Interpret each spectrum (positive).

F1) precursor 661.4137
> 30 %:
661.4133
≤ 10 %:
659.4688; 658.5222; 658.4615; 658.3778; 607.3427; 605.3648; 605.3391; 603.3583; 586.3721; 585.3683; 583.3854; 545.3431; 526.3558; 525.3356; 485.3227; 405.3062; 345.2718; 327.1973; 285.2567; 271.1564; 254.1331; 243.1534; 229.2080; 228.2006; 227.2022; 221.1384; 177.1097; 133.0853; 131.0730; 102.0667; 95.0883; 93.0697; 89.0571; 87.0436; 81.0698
The ion is C32H62NaO12+. This scan alone may not settle the call. Eluted at 409 s.

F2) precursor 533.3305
> 30 %:
533.3312 [C27H49O10+ (precursor)]; 531.3627; 255.2308 [C16H31O2+]
10–30 %:
256.2331; 227.2053
≤ 10 %:
531.2977; 530.8555; 530.3363; 525.2968; 522.8428; 508.3119; 458.2867; 371.2943 [C25H39O2+ loss of C2H10O8]; 337.7341; 337.2271; 325.2717 [C20H37O3+]; 315.7230; 315.2252; 307.2616 [C20H35O2+]; 283.2633 [C18H35O2+]; 254.1482; 233.2235; 218.2054; 210.1133; 177.1098; 171.1319; 163.1465; 155.1011; 144.0764; 133.0850 [C6H13O3+]; 124.0796; 123.1178; 105.0723; 95.0867; 89.0585 [C4H9O2+]; 87.0423
Tentative composition C27H49O10+. The call may need more than this one scan. Confidence 0.57. Eluted at 409 s.

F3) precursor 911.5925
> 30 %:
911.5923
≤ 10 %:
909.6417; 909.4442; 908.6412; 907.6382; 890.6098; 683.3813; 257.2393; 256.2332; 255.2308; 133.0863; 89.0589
[M+Na]+ of C44H88O17; probably CCCCCCCCCCCCCC(=O)OCCOCCOCCOCCOCCOCCOCCOCCOCCOCCOCCOCCOCCOCCOCCO or a near isomer. Eluted at 410 s.

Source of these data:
Source: Homo sapiens
Acquired on: maXis
Preparation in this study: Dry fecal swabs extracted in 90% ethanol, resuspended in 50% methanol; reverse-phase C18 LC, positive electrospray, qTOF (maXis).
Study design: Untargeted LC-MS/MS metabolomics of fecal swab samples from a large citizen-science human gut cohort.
Clinical group: unhealthy (not otherwise specified)
Extract: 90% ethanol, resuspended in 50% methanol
Material: feces
Project: AmericanGut3K dataset
Keywords: Fecal
